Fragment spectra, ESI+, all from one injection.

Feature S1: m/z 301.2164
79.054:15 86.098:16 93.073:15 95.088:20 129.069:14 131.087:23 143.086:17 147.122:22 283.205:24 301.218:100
The ion is C20H29O2+. It comes off at 8.2 min.

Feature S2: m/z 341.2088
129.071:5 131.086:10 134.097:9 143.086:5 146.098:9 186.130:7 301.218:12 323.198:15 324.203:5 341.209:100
Ion formula probably C20H30NaO3+. This scan alone may not settle the call. It comes off at 8.3 min.

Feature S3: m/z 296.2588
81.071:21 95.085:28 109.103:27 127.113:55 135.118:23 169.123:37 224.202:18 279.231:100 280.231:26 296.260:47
The ion is C18H34NO2+. It comes off at 8.3 min.
Peak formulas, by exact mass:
81.071 = C6H9+
95.085 = C7H11+
109.103 = C8H13+
127.113 = C8H15O+
135.118 = C10H15+
169.123 = C10H17O2+
224.202 = C14H26NO+ (loss of C4H8O)
296.260 = C18H34NO2+ precursor

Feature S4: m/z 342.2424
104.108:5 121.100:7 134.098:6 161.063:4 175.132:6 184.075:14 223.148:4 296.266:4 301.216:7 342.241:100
Low-mass fragments fit 134.098 C9H12N+, 104.108 C5H14NO+. Commonly read as 104.108 (choline), though other structures fit. It comes off at 8.3 min.

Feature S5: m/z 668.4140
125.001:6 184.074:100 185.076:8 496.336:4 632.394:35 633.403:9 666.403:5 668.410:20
Tentatively the lipid PC 24:1;O3 (C32H62NO11P, [M+H]+). It comes off at 8.4 min.
Peak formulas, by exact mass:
125.001 = C2H6O4P+
184.074 = C5H15NO4P+
632.394 = C32H59NO9P+ (loss of 2 H2O)

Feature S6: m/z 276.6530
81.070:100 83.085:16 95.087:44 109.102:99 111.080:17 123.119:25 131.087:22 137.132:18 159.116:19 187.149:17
Unknown. It comes off at 8.4 min.

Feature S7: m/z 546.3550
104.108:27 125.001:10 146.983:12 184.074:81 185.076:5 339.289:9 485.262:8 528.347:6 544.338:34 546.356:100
Low-mass fragments fit 104.108 C5H14NO+. Commonly read as 104.108 (choline), though other structures fit. It comes off at 8.4 min.

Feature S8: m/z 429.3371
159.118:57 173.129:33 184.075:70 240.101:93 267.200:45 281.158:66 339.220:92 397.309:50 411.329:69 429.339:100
Mass differences fit H2O to 411.329. Low-mass fragments fit 159.118 C12H15+. It comes off at 8.5 min.

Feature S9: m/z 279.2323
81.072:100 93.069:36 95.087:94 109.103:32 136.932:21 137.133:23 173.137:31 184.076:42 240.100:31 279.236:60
Low-mass fragments fit 137.133 C10H17+, 109.103 C8H13+, 95.087 C7H11+. It comes off at 8.5 min.

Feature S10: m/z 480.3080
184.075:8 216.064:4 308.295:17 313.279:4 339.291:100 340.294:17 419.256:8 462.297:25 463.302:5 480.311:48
The ion is C23H47NO7P+. Class: Glycerophospholipids. This scan alone may not settle the call. It comes off at 8.5 min.
Peak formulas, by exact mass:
184.075 = C5H15NO4P+
216.064 = C5H15NO6P+
339.291 = C21H39O3+
480.311 = C23H47NO7P+ precursor

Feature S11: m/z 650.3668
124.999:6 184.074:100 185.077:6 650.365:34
Ion formula probably C31H57NO11P+. It comes off at 8.5 min.
Peak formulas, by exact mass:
184.074 = C5H15NO4P+
650.365 = C31H57NO11P+ precursor

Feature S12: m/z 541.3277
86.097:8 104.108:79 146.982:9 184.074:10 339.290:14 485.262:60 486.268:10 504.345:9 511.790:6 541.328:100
Low-mass fragments fit 104.108 C5H14NO+, 86.097 C5H12N+. Commonly read as 104.108 (choline), though other structures fit. It comes off at 8.6 min.

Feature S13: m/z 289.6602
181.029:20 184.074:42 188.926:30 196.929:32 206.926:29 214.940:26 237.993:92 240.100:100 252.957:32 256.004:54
No annotation. It comes off at 8.6 min.

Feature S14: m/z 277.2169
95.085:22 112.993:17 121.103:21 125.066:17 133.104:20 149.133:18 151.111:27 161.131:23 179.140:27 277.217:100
Ion formula probably C18H29O2+. Much of the strong signal is not assigned to this ion. It comes off at 8.7 min.

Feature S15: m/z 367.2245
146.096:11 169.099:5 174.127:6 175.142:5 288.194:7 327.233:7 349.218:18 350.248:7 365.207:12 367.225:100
Ion formula probably C22H32NaO3+. It comes off at 8.7 min.

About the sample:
Species: Mus musculus
Acquired on: maXis 4G
Preparation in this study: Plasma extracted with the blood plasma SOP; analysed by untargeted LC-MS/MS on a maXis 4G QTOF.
Group: germ-free mouse
Project: Nobel twin study blood plasma
Keywords: blood, serum, twins, NAFLD, Cirrhosis
